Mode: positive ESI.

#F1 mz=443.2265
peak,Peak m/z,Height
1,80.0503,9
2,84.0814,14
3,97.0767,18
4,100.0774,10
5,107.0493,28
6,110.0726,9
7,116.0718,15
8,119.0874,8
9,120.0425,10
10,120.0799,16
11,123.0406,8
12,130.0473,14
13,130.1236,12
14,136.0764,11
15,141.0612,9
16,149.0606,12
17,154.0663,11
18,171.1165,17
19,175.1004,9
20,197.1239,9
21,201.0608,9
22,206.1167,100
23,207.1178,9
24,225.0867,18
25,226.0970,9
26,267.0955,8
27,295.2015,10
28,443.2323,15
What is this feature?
Likely formula C23H30N4O5 ([M+H]+, ion C23H31N4O5+). This scan alone may not settle the call. Confidence 0.78. Retention time: 3.9 min.
Assigned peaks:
m/z 80.0503 C5H6N+
m/z 84.0814 C5H10N+
m/z 97.0767 C5H9N2+
m/z 107.0493 C7H7O+
m/z 120.0799 C8H10N+
m/z 123.0406 C2H7N2O4+
m/z 136.0764 C8H10NO+
m/z 171.1165 C13H15+
m/z 197.1239 C5H17N4O4+
m/z 201.0608 C6H9N4O4+
m/z 206.1167 C12H16NO2+
m/z 225.0867 C10H13N2O4+
m/z 226.0970 C13H12N3O+
m/z 267.0955 C12H15N2O5+ (loss of C11H16N2)
m/z 295.2015 C16H27N2O3+ (loss of C7H4N2O2)
m/z 443.2323 C23H31N4O5+ (precursor)

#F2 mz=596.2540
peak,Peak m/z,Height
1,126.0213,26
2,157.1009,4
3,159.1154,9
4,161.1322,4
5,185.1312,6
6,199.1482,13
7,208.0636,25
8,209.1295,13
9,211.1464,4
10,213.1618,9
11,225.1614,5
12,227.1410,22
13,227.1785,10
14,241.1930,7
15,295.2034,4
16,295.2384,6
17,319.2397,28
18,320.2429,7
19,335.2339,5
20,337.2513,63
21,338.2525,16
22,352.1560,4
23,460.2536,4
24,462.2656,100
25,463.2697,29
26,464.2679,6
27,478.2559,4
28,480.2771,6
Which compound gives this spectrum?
[M+H]+ of C26H45NO10S2; a weak lead is 3-Sulfocholyltaurine, CC(CCC(=O)NCCS(=O)(=O)O)C1CCC2C3C(O)CC4CC(OS(=O)(=O)O)CCC4(C)C3CC(O)C12C or something close to it. Confidence 0.53. Retention time: 4.1 min.
Chance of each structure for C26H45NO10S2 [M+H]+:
0.40 3-Sulfocholyltaurine, CC(CCC(=O)NCCS(=O)(=O)O)C1CCC2C3C(O)CC4CC(OS(=O)(=O)O)CCC4(C)C3CC(O)C12C
0.13 CC(CCC(=O)NCCS(=O)(=O)O)C1CCC2C3C(OS(=O)(=O)O)CC4CC(O)CCC4(C)C3CC(O)C12C
0.06 CC(CCC(=O)NCCS(=O)(=O)O)C1CCC2C3C(OS(=O)(=O)O)C(O)C4CC(O)CCC4(C)C3CCC12C
0.41 none of these
Assigned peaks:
m/z 126.0213 C2H8NO3S+
m/z 185.1312 C14H17+
m/z 199.1482 C15H19+
m/z 208.0636 C7H14NO4S+
m/z 227.1785 C17H23+
m/z 319.2397 C24H31+
m/z 337.2513 C24H33O+
m/z 480.2771 C22H42NO10+ (loss of C4H4S2)

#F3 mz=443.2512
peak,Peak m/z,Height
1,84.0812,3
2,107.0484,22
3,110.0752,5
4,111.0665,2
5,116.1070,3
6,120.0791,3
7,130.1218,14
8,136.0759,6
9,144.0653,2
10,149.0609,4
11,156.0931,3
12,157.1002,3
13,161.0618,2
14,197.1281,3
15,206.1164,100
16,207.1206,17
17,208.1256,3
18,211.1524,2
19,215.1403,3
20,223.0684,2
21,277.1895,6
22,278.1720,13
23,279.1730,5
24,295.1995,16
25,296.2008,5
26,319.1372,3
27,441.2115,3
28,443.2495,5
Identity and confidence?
Likely formula C25H34N2O5 ([M+H]+, ion C25H35N2O5+). This scan alone may not settle the call. Confidence 0.74. Retention time: 3.9 min.
Chance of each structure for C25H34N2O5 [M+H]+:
0.13 O=C(CCc1ccc(O)cc1)NCCCN(CCCCO)C(=O)CCc1ccc(O)cc1 (in silico)
0.87 none of these
Assigned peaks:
m/z 107.0484 C7H7O+
m/z 130.1218 C7H16NO+
m/z 136.0759 C8H10NO+
m/z 206.1164 C12H16NO2+
m/z 277.1895 C16H25N2O2+ (loss of C9H10O3)
m/z 295.1995 C16H27N2O3+ (loss of C9H8O2)
m/z 443.2495 C25H35N2O5+ (precursor)

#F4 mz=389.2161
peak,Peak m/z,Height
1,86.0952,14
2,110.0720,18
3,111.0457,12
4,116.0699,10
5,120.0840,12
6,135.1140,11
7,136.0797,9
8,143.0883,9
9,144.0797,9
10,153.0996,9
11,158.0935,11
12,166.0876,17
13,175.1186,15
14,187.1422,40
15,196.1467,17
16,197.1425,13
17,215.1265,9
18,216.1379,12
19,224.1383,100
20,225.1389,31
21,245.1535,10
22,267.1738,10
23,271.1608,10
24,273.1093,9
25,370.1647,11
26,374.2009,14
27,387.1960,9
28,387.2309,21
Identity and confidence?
By mass alone: 116.0699 C5H10NO2+. No formula scored well. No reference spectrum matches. Retention time: 3.7 min.

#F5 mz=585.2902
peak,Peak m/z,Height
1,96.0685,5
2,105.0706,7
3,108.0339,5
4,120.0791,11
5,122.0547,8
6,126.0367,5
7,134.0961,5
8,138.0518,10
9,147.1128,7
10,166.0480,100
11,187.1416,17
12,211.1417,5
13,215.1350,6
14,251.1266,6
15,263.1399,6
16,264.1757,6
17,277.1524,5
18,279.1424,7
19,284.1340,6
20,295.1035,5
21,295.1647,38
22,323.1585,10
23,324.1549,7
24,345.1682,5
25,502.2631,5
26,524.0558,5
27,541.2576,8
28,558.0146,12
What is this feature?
Ion formula probably C30H41N4O8+. This ion alone may not settle the call. Confidence 0.70. Retention time: 4.0 min.
Assigned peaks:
m/z 105.0706 C8H9+
m/z 134.0961 C9H12N+
m/z 147.1128 C6H15N2O2+
m/z 251.1266 C14H19O4+
m/z 263.1399 C14H19N2O3+
m/z 264.1757 C19H22N+
m/z 279.1424 C12H23O7+
m/z 284.1340 C10H22NO8+
m/z 295.1035 C12H15N4O5+
m/z 295.1647 C15H23N2O4+
m/z 323.1585 C16H23N2O5+
m/z 324.1549 C15H22N3O5+
m/z 345.1682 C20H25O5+

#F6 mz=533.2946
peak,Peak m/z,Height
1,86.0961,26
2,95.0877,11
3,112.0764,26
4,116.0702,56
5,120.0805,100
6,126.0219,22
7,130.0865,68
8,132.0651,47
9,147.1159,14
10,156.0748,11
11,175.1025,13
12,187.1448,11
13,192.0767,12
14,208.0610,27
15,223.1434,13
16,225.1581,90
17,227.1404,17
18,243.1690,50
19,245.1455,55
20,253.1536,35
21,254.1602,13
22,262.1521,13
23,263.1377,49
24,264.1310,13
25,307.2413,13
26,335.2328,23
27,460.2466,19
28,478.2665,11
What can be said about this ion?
Ion formula probably C27H41N4O7+. Confidence 0.73. Retention time: 3.9 min.
Assigned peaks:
m/z 86.0961 C5H12N+
m/z 112.0764 C6H10NO+
m/z 116.0702 C5H10NO2+
m/z 120.0805 C8H10N+
m/z 130.0865 C6H12NO2+
m/z 132.0651 C5H10NO3+
m/z 147.1159 C11H15+
m/z 187.1448 C9H19N2O2+
m/z 192.0767 C9H10N3O2+
m/z 208.0610 C10H10NO4+
m/z 223.1434 C12H19N2O2+
m/z 225.1581 C12H21N2O2+
m/z 227.1404 C14H17N3+•
m/z 243.1690 C12H23N2O3+
m/z 253.1536 C13H21N2O3+
m/z 254.1602 C10H24NO6+
m/z 263.1377 C14H19N2O3+
m/z 307.2413 C23H31+
m/z 335.2328 C19H31N2O3+ (loss of C8H10N2O4)
m/z 478.2665 C25H38N2O7+•

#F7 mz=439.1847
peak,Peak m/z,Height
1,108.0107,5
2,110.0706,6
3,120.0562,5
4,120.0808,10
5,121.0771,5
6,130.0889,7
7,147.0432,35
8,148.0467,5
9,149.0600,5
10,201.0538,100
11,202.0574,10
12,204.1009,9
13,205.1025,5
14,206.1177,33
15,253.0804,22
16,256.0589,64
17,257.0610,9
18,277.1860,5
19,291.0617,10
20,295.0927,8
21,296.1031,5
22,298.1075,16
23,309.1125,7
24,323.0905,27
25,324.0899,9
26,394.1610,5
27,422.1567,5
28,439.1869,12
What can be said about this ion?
Likely formula C24H26N2O6 ([M+H]+, ion C24H27N2O6+). Confidence 0.72. Retention time: 3.7 min.
Assigned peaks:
m/z 120.0808 C8H10N+
m/z 147.0432 C9H7O2+
m/z 149.0600 C9H9O2+
m/z 201.0538 C12H9O3+
m/z 204.1009 C12H14NO2+
m/z 206.1177 C12H16NO2+
m/z 253.0804 C11H13N2O5+ (loss of C13H14O)
m/z 256.0589 C14H10NO4+ (loss of C10H17NO2)
m/z 291.0617 C13H11N2O6+ (loss of C11H16)
m/z 295.0927 C13H15N2O6+ (loss of C11H12)
m/z 298.1075 C17H16NO4+ (loss of C7H11NO2)
m/z 309.1125 C19H17O4+ (loss of C5H10N2O2)
m/z 323.0905 C19H15O5+ (loss of C5H12N2O)
m/z 422.1567 C24H24NO6+ (loss of NH3)
m/z 439.1869 C24H27N2O6+ (precursor)

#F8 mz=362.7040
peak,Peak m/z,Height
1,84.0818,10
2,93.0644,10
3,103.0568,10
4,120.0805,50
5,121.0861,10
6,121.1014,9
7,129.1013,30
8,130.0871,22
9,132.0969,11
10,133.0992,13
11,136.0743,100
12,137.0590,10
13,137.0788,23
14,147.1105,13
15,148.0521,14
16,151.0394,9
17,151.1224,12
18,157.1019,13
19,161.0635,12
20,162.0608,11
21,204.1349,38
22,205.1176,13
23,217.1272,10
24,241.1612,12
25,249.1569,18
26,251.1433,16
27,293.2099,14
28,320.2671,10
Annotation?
By mass alone: 157.1019 C12H13+, 151.1224 C9H15N2+, 130.0871 C6H12NO2+, 121.1014 C9H13+, 120.0805 C8H10N+. Possible markers: 120.0805 (phenylalanine immonium). No formula scored well. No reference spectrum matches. Retention time: 3.7 min.

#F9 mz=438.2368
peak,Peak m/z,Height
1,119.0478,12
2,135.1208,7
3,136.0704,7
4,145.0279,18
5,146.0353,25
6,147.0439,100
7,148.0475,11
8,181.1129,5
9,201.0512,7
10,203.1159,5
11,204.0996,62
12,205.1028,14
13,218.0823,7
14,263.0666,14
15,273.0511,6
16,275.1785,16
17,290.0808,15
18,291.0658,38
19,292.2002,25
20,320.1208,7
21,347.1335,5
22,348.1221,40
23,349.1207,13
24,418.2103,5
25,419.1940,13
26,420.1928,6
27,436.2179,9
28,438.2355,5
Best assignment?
Ion formula C25H32N3O4+; adduct and structure open. This scan alone may not settle the call. Retention time: 3.8 min.

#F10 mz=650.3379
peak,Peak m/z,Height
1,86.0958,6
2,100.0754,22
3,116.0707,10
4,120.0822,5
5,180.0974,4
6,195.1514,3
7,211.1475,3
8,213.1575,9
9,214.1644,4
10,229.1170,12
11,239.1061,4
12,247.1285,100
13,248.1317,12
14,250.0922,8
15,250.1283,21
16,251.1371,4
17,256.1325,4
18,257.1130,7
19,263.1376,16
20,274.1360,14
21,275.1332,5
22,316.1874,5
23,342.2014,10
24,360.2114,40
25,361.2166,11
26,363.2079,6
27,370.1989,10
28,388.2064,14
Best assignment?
Likely formula C31H47N5O10 ([M+H]+, ion C31H48N5O10+). Confidence 0.78. Retention time: 3.8 min.
Assigned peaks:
m/z 86.0958 C5H12N+
m/z 100.0754 C5H10NO+
m/z 116.0707 C5H10NO2+
m/z 180.0974 C5H14N3O4+
m/z 229.1170 C10H17N2O4+
m/z 239.1061 C16H15O2+
m/z 247.1285 C10H19N2O5+
m/z 257.1130 C11H17N2O5+
m/z 263.1376 C14H19N2O3+
m/z 274.1360 C6H20N5O7+
m/z 275.1332 C10H19N4O5+
m/z 342.2014 C16H28N3O5+
m/z 360.2114 C16H30N3O6+
m/z 388.2064 C17H30N3O7+

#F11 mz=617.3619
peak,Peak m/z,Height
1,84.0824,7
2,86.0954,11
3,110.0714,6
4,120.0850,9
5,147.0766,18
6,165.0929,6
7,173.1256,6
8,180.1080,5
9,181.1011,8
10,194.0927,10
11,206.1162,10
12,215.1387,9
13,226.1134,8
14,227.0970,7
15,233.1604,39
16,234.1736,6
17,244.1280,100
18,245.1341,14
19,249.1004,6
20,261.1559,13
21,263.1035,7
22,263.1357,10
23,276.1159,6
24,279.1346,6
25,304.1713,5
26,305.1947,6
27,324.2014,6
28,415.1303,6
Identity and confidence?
Likely formula C31H48N6O7 ([M+H]+, ion C31H49N6O7+). This scan alone may not settle the call. Confidence 0.88. Retention time: 3.8 min.
Assigned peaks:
m/z 86.0954 C5H12N+
m/z 110.0714 C5H8N3+
m/z 147.0766 C5H11N2O3+
m/z 181.1011 C14H13+
m/z 194.0927 C9H12N3O2+
m/z 215.1387 C10H19N2O3+
m/z 226.1134 C5H16N5O5+
m/z 227.0970 C5H15N4O6+
m/z 233.1604 C9H21N4O3+
m/z 244.1280 C10H18N3O4+
m/z 261.1559 C10H21N4O4+
m/z 263.1357 C9H19N4O5+
m/z 305.1947 C15H29O6+

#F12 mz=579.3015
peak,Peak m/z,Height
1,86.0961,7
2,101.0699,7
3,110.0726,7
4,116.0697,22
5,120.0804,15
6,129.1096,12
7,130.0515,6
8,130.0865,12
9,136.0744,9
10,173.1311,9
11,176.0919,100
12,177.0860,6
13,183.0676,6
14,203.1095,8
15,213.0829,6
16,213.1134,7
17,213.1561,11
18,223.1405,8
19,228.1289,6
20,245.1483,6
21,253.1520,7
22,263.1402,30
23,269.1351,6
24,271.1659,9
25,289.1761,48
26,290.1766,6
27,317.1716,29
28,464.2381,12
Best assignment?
By mass alone: 130.0865 C6H12NO2+, 120.0804 C8H10N+, 116.0697 C5H10NO2+, 101.0699 C4H9N2O+, 86.0961 C5H12N+. No formula scored well. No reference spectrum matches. Retention time: 3.7 min.

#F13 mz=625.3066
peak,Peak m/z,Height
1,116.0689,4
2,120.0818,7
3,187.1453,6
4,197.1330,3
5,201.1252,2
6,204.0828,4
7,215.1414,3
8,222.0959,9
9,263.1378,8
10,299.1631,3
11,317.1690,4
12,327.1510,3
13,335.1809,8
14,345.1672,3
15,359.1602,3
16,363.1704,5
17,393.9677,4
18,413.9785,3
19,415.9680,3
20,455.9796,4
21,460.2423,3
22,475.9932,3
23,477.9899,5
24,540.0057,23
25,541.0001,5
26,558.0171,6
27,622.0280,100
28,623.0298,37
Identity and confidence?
Likely formula C29H44N4O11 ([M+H]+, ion C29H45N4O11+). Some main peaks are unassigned, so the spectrum may be mixed. Retention time: 3.8 min.

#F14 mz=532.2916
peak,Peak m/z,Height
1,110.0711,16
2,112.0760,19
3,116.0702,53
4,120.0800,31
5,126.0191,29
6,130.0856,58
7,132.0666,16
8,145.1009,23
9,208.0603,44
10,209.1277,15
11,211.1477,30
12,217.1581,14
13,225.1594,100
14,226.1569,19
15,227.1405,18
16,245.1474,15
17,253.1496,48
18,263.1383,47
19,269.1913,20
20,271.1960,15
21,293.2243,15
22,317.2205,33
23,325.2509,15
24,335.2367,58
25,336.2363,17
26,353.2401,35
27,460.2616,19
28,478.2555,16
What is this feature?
Ion formula probably C26H46NO8S+. This scan alone may not settle the call. Confidence 0.75. Retention time: 3.9 min.
Chance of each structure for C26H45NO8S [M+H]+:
0.12 CC(CCC(=O)NCCS(=O)(=O)O)C1CCC2C3C(O)CC4C(O)C(O)CCC4(C)C3CC(O)C12C
0.08 CC(CCC(=O)NCCS(=O)(=O)O)C1CCC2(O)C3C(O)CC4CC(O)CC(O)C4(C)C3CCC12C
0.04 CCC12CCC(O)CC1C(O)C(O)C1C3CCC(C(C)CCC(=O)NCCS(=O)(=O)O)C3C(O)CC12
0.76 none of these
Assigned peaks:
m/z 112.0760 C6H10NO+
m/z 116.0702 C5H10NO2+
m/z 120.0800 C8H10N+
m/z 126.0191 C5H4NO3+
m/z 130.0856 C6H12NO2+
m/z 145.1009 C11H13+
m/z 208.0603 C10H10NO4+
m/z 211.1477 C16H19+
m/z 217.1581 C15H21O+
m/z 253.1496 C14H23NOS+•
m/z 269.1913 C16H29OS+
m/z 325.2509 C23H33O+
m/z 335.2367 C24H31O+ (loss of C2H15NO7S)

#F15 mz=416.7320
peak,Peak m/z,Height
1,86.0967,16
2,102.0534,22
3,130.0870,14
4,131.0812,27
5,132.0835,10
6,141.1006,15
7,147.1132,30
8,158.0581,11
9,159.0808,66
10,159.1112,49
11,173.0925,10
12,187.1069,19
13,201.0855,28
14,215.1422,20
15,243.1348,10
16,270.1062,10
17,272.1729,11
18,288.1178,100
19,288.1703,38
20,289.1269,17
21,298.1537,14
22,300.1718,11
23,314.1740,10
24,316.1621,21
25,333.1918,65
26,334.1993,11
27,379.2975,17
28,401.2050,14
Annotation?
By mass alone: 131.0812 C5H11N2O2+, 130.0870 C6H12NO2+, 86.0967 C5H12N+. Possible markers: 86.0967 (leucine or isoleucine immonium). No formula scored well. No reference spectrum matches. Retention time: 3.7 min.

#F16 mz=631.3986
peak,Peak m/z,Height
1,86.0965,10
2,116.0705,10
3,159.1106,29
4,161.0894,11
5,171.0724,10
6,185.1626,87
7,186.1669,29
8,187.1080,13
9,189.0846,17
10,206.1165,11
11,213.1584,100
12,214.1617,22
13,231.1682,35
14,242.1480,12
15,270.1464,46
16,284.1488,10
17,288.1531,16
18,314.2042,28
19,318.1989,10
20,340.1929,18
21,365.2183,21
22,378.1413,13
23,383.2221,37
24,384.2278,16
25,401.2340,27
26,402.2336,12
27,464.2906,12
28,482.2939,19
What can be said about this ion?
Likely formula C29H54N6O9 ([M+H]+, ion C29H55N6O9+). This scan alone may not settle the call. Confidence 0.71. Retention time: 3.8 min.
Assigned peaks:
m/z 86.0965 C5H12N+
m/z 116.0705 C5H10NO2+
m/z 187.1080 C8H15N2O3+
m/z 206.1165 C12H16NO2+
m/z 213.1584 C11H21N2O2+
m/z 242.1480 C9H18N6O2+•
m/z 314.2042 C10H28N5O6+
m/z 383.2221 C13H31N6O7+
m/z 401.2340 C13H33N6O8+
m/z 402.2336 C17H32N5O6+

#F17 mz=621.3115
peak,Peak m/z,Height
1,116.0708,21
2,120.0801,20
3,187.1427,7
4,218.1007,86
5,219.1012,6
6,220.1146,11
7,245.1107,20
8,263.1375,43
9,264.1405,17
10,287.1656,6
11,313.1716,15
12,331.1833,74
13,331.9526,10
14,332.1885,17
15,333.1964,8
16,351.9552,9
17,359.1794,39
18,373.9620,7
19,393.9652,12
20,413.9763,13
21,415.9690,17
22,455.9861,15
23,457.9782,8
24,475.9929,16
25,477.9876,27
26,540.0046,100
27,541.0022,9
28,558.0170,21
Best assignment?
By mass alone: 120.0801 C8H10N+, 116.0708 C5H10NO2+. Possible markers: 120.0801 (phenylalanine immonium). No formula scored well. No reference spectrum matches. Retention time: 4.0 min.

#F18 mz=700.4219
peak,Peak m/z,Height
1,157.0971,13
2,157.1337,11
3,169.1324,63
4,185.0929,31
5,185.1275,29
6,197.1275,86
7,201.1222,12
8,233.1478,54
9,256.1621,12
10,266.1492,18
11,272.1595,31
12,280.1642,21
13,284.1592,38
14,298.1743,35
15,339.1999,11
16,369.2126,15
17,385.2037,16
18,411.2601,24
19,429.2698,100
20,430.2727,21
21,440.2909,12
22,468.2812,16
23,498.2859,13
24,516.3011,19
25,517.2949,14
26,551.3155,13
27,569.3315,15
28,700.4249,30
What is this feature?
Ion formula probably C32H58N7O10+. Confidence 0.59. Retention time: 3.8 min.
Assigned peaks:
m/z 157.0971 C7H13N2O2+
m/z 157.1337 C8H17N2O+
m/z 169.1324 C9H17N2O+
m/z 185.0929 C8H13N2O3+
m/z 185.1275 C9H17N2O2+
m/z 197.1275 C10H17N2O2+
m/z 201.1222 C9H17N2O3+
m/z 256.1621 C7H22N5O5+
m/z 266.1492 C13H20N3O3+
m/z 272.1595 C12H22N3O4+
m/z 280.1642 C14H22N3O3+
m/z 284.1592 C13H22N3O4+
m/z 517.2949 C22H41N6O8+ (loss of C10H17NO2)
m/z 700.4249 C32H58N7O10+ (precursor)

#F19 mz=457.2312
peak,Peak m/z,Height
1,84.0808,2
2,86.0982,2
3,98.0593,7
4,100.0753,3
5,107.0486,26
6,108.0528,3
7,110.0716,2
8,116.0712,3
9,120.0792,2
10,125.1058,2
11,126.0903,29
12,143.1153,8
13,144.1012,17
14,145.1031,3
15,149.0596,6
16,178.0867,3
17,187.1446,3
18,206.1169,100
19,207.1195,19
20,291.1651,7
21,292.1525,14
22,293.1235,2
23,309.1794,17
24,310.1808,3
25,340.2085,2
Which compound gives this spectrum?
Ion formula probably C25H33N2O6+. Confidence 0.50. Retention time: 4.0 min.
Chance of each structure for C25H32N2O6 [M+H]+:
0.12 O=C(O)CCCN(CCCNC(=O)CCc1ccc(O)cc1)C(=O)CCc1ccc(O)cc1 (in silico)
0.88 none of these
Assigned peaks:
m/z 98.0593 C5H8NO+
m/z 107.0486 C7H7O+
m/z 126.0903 C7H12NO+
m/z 144.1012 C7H14NO2+
m/z 149.0596 C9H9O2+
m/z 206.1169 C12H16NO2+
m/z 292.1525 C16H22NO4+ (loss of C9H11NO2)
m/z 309.1794 C16H25N2O4+ (loss of C9H8O2)

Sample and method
Sample origin: Mus musculus
MS platform: maXis
Preparation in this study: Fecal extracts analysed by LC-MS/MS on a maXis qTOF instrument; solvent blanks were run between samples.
Sample: time: before antibiotics; method: maXis qTOF, LC-MS/MS; material: feces; treatment: antibiotics (ampicillin, vancomycin, neomycin, metronidazole) and bile acid gavage
Study: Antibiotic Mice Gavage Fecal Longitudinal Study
